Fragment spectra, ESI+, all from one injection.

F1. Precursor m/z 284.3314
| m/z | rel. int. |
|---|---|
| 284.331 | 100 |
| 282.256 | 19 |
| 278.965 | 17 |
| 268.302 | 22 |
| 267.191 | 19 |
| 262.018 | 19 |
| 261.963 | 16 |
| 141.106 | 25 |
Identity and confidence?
Tentative composition C19H42N+. Eluted at 6.2 min.

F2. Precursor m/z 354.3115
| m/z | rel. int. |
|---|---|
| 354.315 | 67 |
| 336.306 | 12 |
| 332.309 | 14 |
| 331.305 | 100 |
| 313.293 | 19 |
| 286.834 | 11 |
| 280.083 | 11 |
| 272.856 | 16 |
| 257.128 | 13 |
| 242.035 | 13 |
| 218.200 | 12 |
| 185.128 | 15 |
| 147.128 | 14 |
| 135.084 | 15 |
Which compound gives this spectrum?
Tentative composition C23H41NNa+. This ion alone may not settle the call. Much of the strong signal is not assigned to this ion. Eluted at 6.2 min.

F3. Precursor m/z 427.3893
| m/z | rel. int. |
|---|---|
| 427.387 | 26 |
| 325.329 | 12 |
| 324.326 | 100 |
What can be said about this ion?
Tentative composition C25H51N2O3+. This scan alone may not settle the call. Confidence 0.89. Eluted at 6.4 min.
Candidates for C25H50N2O3 [M+H]+, with the chance of each: carboxymethyl-dimethyl-[3-(octadecanoylamino)propyl]azanium, CCCCCCCCCCCCCCCCCC(=O)NCCC[N+](C)(C)CC(=O)[O-]: 35% | CC(C)CCCCCCCCCCCCCCC(=O)NCCC[N+](C)(C)CC(=O)[O-]: 6% | something else: 59%
Peak assignments: 427.387 = C25H51N2O3+ (precursor) | 324.326 = C21H42NO+

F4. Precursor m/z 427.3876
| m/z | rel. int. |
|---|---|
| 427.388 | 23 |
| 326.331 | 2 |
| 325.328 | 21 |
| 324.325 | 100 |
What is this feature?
[M+H]+ of C25H50N2O3; a weak lead is carboxymethyl-dimethyl-[3-(octadecanoylamino)propyl]azanium, CCCCCCCCCCCCCCCCCC(=O)NCCC[N+](C)(C)CC(=O)[O-] or something close to it. Confidence 0.69. Eluted at 6.4 min.
Candidates for C25H50N2O3 [M+H]+, with the chance of each: carboxymethyl-dimethyl-[3-(octadecanoylamino)propyl]azanium, CCCCCCCCCCCCCCCCCC(=O)NCCC[N+](C)(C)CC(=O)[O-]: 69% | CC(C)CCCCCCCCCCCCCCC(=O)NCCC[N+](C)(C)CC(=O)[O-]: 6% | something else: 25%
Peak assignments: 427.388 = C25H51N2O3+ (precursor) | 324.325 = C21H42NO+

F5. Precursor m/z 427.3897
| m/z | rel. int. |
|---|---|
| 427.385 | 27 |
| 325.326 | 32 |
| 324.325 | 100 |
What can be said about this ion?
[M+H]+ of C25H50N2O3; a weak lead is carboxymethyl-dimethyl-[3-(octadecanoylamino)propyl]azanium, CCCCCCCCCCCCCCCCCC(=O)NCCC[N+](C)(C)CC(=O)[O-] or something close to it. Confidence 0.69. Eluted at 6.4 min.
Candidates for C25H50N2O3 [M+H]+, with the chance of each: carboxymethyl-dimethyl-[3-(octadecanoylamino)propyl]azanium, CCCCCCCCCCCCCCCCCC(=O)NCCC[N+](C)(C)CC(=O)[O-]: 69% | CC(C)CCCCCCCCCCCCCCC(=O)NCCC[N+](C)(C)CC(=O)[O-]: 6% | something else: 25%
Peak assignments: 427.385 = C25H51N2O3+ (precursor) | 324.325 = C21H42NO+

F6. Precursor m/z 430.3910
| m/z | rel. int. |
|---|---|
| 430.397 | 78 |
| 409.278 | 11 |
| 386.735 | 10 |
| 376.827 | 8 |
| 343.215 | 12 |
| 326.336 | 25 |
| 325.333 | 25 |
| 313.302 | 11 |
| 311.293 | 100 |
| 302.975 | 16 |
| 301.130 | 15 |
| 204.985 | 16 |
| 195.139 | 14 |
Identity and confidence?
Tentative formulas, best first: C25H52NO4+ 0.15. Eluted at 6.5 min.

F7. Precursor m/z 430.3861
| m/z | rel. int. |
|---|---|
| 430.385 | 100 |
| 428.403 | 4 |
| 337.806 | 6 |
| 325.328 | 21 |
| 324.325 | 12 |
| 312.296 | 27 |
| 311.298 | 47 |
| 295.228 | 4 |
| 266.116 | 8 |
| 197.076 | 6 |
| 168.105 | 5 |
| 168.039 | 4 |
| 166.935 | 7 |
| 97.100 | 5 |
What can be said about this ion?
Tentative composition C25H52NO4+. This scan alone may not settle the call. Eluted at 6.5 min.

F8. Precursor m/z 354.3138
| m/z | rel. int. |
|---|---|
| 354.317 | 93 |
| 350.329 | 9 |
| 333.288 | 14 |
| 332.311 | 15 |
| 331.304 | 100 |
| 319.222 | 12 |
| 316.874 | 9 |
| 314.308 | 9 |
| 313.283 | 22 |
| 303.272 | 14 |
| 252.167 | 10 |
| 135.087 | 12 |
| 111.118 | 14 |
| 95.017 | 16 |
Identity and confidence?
By mass alone: 111.118 C8H15+. Eluted at 6.6 min.

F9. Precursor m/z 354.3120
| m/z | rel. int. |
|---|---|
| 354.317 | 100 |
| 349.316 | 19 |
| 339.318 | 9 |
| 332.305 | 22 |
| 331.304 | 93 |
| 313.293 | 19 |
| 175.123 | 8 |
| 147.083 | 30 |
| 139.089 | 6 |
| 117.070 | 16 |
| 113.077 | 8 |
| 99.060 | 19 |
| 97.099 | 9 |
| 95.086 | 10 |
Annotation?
By mass alone: 117.070 C9H9+, 95.086 C7H11+. Eluted at 6.9 min.

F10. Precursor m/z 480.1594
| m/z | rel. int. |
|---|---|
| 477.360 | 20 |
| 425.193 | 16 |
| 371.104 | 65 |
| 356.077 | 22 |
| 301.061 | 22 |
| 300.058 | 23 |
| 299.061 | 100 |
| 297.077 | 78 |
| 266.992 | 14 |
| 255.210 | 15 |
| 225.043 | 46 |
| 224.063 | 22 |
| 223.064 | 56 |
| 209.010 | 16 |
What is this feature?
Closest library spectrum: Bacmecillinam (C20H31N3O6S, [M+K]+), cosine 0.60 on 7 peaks; too weak to name it. Eluted at 7.0 min.

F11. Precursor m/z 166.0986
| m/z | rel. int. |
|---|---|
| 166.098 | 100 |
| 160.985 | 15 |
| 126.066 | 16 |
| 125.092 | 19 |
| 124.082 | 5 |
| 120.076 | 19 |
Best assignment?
Tentative composition C8H12N3O+. This scan alone may not settle the call. Eluted at 7.0 min.

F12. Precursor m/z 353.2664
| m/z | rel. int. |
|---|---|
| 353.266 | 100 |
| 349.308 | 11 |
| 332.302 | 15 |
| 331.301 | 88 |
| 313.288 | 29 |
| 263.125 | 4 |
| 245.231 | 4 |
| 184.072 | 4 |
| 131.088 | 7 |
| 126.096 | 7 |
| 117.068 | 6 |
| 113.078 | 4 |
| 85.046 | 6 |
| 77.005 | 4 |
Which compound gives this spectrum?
Ion formula C19H38NaO4+; adduct and structure open. This ion alone may not settle the call. Much of the strong signal is not assigned to this ion. Eluted at 7.2 min.

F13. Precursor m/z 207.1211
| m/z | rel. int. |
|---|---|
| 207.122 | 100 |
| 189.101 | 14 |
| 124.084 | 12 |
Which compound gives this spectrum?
Tentative composition C8H16N4NaO+. This ion alone may not settle the call. Eluted at 7.3 min.

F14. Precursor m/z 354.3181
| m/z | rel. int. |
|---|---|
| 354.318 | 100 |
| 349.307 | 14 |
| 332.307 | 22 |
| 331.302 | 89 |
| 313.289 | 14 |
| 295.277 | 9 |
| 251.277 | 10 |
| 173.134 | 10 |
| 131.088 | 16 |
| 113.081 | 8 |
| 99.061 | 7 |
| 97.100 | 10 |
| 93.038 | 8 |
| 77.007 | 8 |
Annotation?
By mass alone: 113.081 C4H9N4+, 97.100 C7H13+. Eluted at 7.4 min.

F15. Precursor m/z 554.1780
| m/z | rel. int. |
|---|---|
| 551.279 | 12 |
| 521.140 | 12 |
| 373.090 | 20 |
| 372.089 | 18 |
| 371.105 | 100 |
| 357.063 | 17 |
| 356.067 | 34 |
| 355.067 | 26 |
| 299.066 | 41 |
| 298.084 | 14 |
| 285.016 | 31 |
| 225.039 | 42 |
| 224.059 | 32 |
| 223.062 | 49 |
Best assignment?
Reads as siloxane background ion. This scan alone may not settle the call. Confidence 0.93. Eluted at 7.5 min.

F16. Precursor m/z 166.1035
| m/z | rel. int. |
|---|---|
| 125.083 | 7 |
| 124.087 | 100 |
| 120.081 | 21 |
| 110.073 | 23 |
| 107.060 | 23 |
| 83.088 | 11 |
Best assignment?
No annotation. Eluted at 7.8 min.

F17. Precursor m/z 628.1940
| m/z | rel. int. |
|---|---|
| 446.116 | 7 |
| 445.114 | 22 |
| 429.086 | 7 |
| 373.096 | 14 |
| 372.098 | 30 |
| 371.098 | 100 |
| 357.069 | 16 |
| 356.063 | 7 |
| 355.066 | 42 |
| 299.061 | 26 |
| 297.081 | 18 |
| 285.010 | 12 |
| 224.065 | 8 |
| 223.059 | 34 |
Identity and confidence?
Reads as siloxane background ion. Confidence 0.95. Eluted at 8.0 min.

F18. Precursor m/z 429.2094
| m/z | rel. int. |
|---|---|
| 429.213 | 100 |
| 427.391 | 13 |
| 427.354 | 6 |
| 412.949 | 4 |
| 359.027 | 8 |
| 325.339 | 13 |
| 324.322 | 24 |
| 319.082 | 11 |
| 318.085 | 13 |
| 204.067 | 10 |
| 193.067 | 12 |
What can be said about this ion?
Tentative composition C20H38NaO4S2+. This ion alone may not settle the call. Eluted at 8.1 min.

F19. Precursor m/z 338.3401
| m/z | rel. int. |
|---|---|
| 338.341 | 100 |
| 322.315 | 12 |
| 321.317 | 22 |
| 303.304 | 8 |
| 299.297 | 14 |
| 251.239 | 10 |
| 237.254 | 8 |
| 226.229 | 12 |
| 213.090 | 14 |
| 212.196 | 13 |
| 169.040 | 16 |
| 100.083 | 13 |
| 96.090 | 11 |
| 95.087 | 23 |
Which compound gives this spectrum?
Ion formula C22H44NO+; adduct and structure open. This scan alone may not settle the call. Eluted at 8.3 min.

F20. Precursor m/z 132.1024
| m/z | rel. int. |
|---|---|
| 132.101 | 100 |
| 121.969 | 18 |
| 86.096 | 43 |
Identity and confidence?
[M+H]+ of C6H13NO2; a weak lead is Leucine, CC(C)CC(N)C(=O)O or something close to it. This scan alone may not settle the call. Confidence 0.54. Eluted at 8.4 min.
Candidates for C6H13NO2 [M+H]+, with the chance of each: Leucine, CC(C)CC(N)C(=O)O: 54% | Isoleucine, CCC(C)C(N)C(=O)O: 4% | something else: 42%
Peak assignments: 132.101 = C6H14NO2+ (precursor) | 86.096 = C5H12N+ loss of CH2O2

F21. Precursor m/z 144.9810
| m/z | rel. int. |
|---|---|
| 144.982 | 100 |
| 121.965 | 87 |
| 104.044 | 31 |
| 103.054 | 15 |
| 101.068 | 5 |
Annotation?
Tentative composition C2H7ClO3P+. This scan alone may not settle the call. Much of the strong signal is not assigned to this ion. Eluted at 8.8 min.

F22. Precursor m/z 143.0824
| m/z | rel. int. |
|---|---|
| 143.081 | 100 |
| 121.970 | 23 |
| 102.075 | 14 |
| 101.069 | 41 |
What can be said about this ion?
Tentative composition C6H11N2O2+. This scan alone may not settle the call. Eluted at 8.8 min.

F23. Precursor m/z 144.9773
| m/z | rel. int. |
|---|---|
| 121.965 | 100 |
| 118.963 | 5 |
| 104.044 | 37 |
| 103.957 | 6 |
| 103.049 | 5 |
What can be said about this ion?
Reads as inorganic or metal-containing ion. Confidence 0.80. Eluted at 9.0 min.

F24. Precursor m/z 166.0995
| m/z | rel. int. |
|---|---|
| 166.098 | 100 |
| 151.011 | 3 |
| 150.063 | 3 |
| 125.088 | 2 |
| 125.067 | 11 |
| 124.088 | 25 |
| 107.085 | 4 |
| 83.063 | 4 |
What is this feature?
Losses from the precursor: C2H2O to 124.088. By mass alone: 107.085 C8H11+. Eluted at 9.1 min.

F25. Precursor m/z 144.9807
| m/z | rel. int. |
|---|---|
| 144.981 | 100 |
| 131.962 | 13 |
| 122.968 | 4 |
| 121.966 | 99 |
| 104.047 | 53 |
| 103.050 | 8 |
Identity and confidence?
Tentative composition C2H7ClO3P+. This scan alone may not settle the call. Much of the strong signal is not assigned to this ion. Eluted at 9.1 min.

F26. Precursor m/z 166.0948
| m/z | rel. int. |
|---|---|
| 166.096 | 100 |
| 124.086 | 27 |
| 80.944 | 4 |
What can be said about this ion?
C6H13N3NaO+; most likely C6H13N3O as [M+Na]+. No structure assigned. This scan alone may not settle the call. Confidence 0.71. Eluted at 9.2 min.
Peak assignments: 166.096 = C6H13N3NaO+ (precursor) | 124.086 = C6H10N3+ loss of H3NaO

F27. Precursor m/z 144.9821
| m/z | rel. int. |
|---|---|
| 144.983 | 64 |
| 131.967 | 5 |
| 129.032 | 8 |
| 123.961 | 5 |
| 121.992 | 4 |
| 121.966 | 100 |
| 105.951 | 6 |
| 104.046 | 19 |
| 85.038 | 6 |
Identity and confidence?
Reads as inorganic or metal-containing ion. Confidence 0.80. Eluted at 9.2 min.

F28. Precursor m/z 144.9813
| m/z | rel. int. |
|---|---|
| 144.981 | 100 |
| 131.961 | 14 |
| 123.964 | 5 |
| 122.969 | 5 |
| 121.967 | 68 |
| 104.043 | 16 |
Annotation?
Reads as inorganic or metal-containing ion. Confidence 0.80. Eluted at 9.6 min.

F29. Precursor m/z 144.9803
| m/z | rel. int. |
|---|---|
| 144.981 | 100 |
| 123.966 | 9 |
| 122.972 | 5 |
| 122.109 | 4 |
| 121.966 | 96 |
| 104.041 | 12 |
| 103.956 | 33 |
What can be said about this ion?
Reads as inorganic or metal-containing ion. Confidence 0.80. Eluted at 9.7 min.

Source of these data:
MS platform: maXis
Sample: run type: blank
Title: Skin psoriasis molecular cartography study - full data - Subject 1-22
